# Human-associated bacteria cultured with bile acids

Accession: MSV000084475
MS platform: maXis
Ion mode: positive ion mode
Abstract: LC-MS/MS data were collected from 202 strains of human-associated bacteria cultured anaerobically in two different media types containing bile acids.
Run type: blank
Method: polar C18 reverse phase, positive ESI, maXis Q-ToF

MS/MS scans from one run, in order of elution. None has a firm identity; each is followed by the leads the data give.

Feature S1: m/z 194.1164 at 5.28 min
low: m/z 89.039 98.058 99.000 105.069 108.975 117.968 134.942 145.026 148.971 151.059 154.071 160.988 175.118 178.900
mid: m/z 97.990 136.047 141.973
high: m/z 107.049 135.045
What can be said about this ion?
Composition C11H16NO2+; not identified further. This scan alone may not settle the call. Confidence 0.97.
Chance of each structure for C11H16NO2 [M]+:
(4-carboxyphenyl)methyl-trimethylazanium, C[N+](C)(C)Cc1ccc(C(=O)O)cc1 (24%)
none of these (76%)

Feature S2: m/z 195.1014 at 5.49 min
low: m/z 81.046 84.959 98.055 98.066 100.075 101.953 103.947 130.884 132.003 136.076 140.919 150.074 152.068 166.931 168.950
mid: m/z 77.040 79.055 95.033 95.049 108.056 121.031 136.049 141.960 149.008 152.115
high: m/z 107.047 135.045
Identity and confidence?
Ion C11H15O3+, likely [M+H]+ of C11H14O3; structure open. Confidence 0.81.

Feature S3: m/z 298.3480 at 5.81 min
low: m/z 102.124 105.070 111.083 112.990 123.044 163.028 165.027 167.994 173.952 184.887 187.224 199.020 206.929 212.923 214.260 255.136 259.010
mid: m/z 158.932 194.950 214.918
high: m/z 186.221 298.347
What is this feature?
Composition C20H44N+; not identified further. This scan alone may not settle the call.

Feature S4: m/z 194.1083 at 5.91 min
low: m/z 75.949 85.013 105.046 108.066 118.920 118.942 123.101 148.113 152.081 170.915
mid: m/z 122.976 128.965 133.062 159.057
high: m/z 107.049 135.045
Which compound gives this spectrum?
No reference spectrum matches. No formula scored well.

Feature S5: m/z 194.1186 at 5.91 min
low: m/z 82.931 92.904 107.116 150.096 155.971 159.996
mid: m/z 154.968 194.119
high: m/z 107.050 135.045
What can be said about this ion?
Composition C11H16NO2+; not identified further. This scan alone may not settle the call.

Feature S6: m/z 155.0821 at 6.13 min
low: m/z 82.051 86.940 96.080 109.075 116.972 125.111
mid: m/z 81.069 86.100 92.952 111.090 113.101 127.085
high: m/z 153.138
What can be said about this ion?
Ion formula probably C7H11N2O2+. This scan alone may not settle the call. Some main peaks are unassigned, so the spectrum may be mixed.

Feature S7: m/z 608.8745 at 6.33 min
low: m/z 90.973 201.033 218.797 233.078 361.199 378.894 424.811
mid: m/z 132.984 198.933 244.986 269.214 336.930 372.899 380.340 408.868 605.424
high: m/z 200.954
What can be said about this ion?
Likely inorganic or metal-containing ion. Confidence 0.65.

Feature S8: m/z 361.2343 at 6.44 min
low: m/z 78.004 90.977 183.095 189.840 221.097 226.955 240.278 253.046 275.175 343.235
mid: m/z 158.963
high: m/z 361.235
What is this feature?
Ion formula probably C20H34NaO4+. This scan alone may not settle the call.
